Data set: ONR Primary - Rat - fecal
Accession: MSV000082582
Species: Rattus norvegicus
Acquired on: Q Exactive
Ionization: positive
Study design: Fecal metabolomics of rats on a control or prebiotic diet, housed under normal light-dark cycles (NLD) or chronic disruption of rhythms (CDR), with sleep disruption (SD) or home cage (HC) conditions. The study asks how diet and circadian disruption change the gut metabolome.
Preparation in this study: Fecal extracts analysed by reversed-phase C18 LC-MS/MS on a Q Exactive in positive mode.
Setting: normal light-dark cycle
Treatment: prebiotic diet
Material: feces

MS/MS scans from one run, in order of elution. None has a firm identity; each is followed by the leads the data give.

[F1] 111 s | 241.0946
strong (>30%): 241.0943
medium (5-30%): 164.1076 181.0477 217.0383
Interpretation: C12H14N2NaO2+; most likely C12H14N2O2 as [M+Na]+. No structure assigned.
Assigned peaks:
- m/z 241.0943 C12H14N2NaO2+ precursor
- m/z 164.1076 C10H14NO+ loss of C2NNaO

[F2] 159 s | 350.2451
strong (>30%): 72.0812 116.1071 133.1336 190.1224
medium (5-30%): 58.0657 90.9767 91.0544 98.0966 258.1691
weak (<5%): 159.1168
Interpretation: Fragments with one fitting formula: 133.1336 C6H17N2O+, 116.1071 C6H14NO+, 98.0966 C6H12N+, 91.0544 C7H7+, 72.0812 C4H10N+, 58.0657 C3H8N+. Tentative formulas, best first: C19H32N3O3+ (90% of fragment height). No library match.

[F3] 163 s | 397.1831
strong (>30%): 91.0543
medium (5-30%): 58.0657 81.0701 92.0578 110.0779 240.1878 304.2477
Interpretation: Fragments with one fitting formula: 91.0543 C7H7+, 81.0701 C6H9+, 58.0657 C3H8N+. No confident formula. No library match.
